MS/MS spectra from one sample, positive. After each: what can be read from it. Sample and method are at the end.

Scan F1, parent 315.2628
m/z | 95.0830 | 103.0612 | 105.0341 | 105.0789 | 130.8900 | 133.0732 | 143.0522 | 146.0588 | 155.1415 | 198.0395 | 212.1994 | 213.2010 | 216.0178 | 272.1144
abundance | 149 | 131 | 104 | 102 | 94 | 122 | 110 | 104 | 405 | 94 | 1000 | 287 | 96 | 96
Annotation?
Candidate ion formulas, none certain: C17H35N2O3+ (score 0.32, explains 44%). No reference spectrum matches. Eluted at 4.8 min.

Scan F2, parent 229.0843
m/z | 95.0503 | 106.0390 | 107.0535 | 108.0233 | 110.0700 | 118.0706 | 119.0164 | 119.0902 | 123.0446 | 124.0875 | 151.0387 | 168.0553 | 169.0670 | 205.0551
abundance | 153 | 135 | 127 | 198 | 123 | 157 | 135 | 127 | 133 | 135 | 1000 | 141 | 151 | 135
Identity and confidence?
Neutral losses: C6H6 to 151.0387. Main product ions: 151.0387 C8H7O3+, 123.0446 C7H7O2+. Ion C14H13O3+, likely [M+H]+ of C14H12O3; structure open. Some main peaks are unassigned, so the spectrum may be mixed. Eluted at 5.3 min.

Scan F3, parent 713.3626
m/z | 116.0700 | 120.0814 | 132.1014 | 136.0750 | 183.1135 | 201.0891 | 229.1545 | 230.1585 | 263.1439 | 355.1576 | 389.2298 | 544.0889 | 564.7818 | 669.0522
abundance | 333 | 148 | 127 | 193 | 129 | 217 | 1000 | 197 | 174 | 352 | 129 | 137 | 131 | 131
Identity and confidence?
Fragments with one fitting formula: 120.0814 C8H10N+, 116.0700 C5H10NO2+. Formula: undetermined. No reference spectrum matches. Eluted at 4.4 min.

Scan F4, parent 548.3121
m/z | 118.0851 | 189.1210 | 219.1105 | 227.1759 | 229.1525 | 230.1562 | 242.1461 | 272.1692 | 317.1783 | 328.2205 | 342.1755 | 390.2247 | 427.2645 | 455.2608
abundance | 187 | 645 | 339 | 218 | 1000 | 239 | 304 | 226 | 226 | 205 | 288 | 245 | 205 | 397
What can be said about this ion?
Fragments with one fitting formula: 118.0851 C5H12NO2+. Formula: undetermined. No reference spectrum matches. Eluted at 4.2 min.

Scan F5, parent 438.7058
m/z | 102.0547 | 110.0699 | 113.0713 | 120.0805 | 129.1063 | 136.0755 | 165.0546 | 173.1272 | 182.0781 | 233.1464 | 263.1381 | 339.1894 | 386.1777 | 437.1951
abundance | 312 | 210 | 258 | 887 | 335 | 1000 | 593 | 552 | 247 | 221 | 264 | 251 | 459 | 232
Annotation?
Fragments with one fitting formula: 120.0805 C8H10N+, 113.0713 C5H9N2O+, 102.0547 C4H8NO2+. Possible markers: 120.0805 (phenylalanine immonium). Formula: undetermined. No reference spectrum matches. Eluted at 4.3 min.

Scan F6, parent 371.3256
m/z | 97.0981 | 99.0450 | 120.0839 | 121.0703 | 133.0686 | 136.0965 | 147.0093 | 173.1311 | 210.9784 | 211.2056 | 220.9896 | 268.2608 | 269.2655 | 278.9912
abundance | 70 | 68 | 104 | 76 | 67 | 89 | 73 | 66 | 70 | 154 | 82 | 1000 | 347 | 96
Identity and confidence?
Best ion formula, uncertain: C21H43N2O3+. Eluted at 5.5 min.

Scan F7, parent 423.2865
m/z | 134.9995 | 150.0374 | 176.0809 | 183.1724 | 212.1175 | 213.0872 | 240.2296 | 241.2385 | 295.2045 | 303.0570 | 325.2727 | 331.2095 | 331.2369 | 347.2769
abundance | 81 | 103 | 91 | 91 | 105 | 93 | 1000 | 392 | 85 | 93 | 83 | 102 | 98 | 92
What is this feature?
Fragment formulas: 347.2769 C19H39O5+, 240.2296 C15H30NO+, 150.0374 C8H8NS+. [M+H]+ of C20H42N2O5S; probably CCCCCCCCCCCC(=O)NCCC[N+](C)(C)CC(O)CS(=O)(=O)[O-] or a near isomer. Eluted at 5.4 min.
Possible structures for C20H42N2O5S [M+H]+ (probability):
  CCCCCCCCCCCC(=O)NCCC[N+](C)(C)CC(O)CS(=O)(=O)[O-]: 0.71
  something else: 0.29

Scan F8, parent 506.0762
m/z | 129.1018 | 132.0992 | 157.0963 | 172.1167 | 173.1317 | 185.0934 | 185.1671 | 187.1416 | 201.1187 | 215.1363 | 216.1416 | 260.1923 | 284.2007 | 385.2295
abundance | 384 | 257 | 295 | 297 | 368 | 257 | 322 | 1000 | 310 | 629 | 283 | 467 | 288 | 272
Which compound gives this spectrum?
Fragments with one fitting formula: 173.1317 C13H17+. Formula: undetermined. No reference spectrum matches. Eluted at 4.5 min.

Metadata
Sample origin: Homo sapiens
Mass spectrometer: maXis
Sample metadata: treatment: uncultured sputum; material: cystic fibrosis sputum; clinical group: cystic fibrosis
Study: WinCF pH Experiment Dec 2015
Repository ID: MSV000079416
